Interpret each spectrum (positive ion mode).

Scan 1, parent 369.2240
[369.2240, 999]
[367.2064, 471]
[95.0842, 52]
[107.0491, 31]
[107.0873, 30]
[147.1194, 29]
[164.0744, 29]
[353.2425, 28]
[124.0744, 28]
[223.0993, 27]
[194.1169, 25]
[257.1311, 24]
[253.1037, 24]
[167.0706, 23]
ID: Tentative composition C18H34NaO6+. A better scan would help confirm this. It comes off at 3.9 min.

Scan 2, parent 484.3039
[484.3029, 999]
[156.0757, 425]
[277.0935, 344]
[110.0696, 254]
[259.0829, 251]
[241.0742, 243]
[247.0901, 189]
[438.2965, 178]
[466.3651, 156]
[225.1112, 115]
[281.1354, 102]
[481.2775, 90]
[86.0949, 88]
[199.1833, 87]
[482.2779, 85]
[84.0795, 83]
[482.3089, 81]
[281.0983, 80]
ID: Losses from the precursor: CH2O2 to 438.2965. It comes off at 4.0 min.

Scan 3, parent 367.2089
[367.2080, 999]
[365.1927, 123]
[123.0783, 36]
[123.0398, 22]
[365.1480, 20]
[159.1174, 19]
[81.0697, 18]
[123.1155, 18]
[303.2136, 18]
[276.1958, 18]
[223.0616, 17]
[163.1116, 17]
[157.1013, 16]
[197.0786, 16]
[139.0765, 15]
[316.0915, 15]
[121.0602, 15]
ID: C18H32NaO6+; most likely C18H32O6 as [M+Na]+. No structure assigned. It comes off at 4.1 min.

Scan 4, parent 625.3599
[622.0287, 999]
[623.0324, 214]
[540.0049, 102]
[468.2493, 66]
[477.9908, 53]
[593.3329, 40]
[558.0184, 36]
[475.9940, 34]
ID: Composition C34H49N4O7+; not identified further. A better scan would help confirm this. Much of the strong signal is not assigned to this ion. It comes off at 4.2 min.

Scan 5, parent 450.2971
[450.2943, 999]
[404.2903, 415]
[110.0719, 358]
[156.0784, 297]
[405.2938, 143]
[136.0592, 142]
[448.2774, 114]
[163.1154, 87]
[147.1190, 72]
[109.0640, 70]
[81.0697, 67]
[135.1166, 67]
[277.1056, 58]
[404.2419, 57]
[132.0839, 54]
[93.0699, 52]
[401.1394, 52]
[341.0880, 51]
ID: Tentative composition C24H40N3O5+. It comes off at 4.2 min.
Fragment ions: 81.0697: C6H9+; 93.0699: C7H9+; 109.0640: C7H9O+; 110.0719: C5H8N3+; 135.1166: C10H15+; 404.2419: C23H34NO5+ loss of CH6N2; 404.2903: C23H38N3O3+ loss of CH2O2; 450.2943: C24H40N3O5+ (precursor)

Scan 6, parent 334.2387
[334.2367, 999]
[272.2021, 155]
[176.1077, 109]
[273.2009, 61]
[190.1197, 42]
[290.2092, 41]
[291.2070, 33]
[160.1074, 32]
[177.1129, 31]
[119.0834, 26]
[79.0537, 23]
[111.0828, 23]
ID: Composition C20H32NO3+; not identified further. A better scan would help confirm this. It comes off at 4.3 min.
Possible structures for C20H28O3 [M+NH4]+ (probability): Gestronol, CC(=O)C1(O)CCC2C3CCC4=CC(=O)CCC4C3CCC21C 23%; not listed 77%
Fragment ions: 79.0537: C6H7+; 176.1077: C11H14NO+ loss of C9H18O2; 272.2021: C18H26NO+ loss of C2H6O2; 334.2367: C20H32NO3+ (precursor)

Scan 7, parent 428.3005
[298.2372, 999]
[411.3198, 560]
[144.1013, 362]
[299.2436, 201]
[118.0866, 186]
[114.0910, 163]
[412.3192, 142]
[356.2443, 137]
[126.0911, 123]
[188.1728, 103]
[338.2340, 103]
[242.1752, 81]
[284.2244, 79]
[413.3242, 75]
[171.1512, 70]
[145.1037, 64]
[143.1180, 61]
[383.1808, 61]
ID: Tentative composition C23H42NO6+. It comes off at 4.3 min.
Fragment ions: 114.0910: C6H12NO+; 118.0866: C5H12NO2+; 126.0911: C7H12NO+; 144.1013: C7H14NO2+; 242.1752: C13H24NO3+ loss of C10H18O3; 284.2244: C16H30NO3+ loss of C7H12O3; 298.2372: C17H32NO3+ loss of C6H10O3; 338.2340: C19H32NO4+ loss of C4H10O2; 356.2443: C19H34NO5+ loss of C4H8O

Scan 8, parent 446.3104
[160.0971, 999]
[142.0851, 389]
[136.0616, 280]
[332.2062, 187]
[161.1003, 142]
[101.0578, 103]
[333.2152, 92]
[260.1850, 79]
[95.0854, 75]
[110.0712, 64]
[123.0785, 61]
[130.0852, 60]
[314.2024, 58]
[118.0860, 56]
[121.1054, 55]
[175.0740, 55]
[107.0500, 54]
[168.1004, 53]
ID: Small ions: 118.0860 C5H12NO2+, 107.0500 C7H7O+, 95.0854 C7H11+. It comes off at 4.3 min.

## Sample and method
Organism: Ceratotherium simum simum
Instrument: maXis
Preparation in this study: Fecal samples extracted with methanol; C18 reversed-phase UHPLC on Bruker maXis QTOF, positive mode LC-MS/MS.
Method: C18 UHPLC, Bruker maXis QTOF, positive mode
Material: feces
Extract: methanol
Title: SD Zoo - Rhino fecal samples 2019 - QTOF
Keywords: rhino, transition, fecal metabolome
